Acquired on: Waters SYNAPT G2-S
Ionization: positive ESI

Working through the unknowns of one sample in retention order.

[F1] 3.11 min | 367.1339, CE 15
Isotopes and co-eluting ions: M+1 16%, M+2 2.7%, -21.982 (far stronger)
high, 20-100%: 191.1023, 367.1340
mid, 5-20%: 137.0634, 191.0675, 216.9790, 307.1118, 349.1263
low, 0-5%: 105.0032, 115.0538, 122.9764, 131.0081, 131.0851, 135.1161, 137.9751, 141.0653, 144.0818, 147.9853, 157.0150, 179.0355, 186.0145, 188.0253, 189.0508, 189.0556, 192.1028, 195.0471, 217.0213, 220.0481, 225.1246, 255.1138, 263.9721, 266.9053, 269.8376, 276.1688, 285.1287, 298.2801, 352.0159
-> Mass differences fit C2H4O2 to 307.1118, C6H8O6 to 191.1023. Low-mass fragments fit 144.0818 C10H10N+.

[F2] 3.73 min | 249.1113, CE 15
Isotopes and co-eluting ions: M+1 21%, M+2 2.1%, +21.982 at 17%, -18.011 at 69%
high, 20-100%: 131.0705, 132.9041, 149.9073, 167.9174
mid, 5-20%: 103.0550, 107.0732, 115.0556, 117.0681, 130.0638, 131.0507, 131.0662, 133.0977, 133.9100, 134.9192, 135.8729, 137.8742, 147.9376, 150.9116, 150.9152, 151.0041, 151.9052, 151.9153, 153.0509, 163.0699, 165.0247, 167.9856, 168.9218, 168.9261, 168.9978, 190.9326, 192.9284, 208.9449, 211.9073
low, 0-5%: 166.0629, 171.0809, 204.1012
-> Best ion formula, uncertain: C14H17O4+. Another ion of the same compound would help confirm this. Much of the strong signal is not assigned to this ion.

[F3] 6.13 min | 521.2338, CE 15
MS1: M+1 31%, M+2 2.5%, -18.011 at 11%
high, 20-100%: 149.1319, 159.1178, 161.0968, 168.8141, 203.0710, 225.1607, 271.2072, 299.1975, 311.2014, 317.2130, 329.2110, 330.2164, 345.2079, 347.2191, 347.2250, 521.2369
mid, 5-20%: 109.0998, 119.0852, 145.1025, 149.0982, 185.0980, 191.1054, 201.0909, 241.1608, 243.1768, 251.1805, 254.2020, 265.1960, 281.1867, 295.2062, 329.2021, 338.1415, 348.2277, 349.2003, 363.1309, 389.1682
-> Low-mass fragments fit 159.1178 C12H15+, 145.1025 C11H13+. Ranked ion formulas (unconfirmed): C22H37N2O12+, score 0.19.

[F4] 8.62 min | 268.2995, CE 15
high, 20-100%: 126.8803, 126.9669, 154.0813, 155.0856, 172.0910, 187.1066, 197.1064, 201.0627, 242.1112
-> Best ion formula, uncertain: C18H38N+. May be an in-source fragment. Much of the strong signal is not assigned to this ion. The spectrum may be mixed.

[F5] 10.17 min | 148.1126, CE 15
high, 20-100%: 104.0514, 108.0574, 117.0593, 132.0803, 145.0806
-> Best ion formula, uncertain: C10H14N+. Much of the strong signal is not assigned to this ion. The spectrum may be mixed.
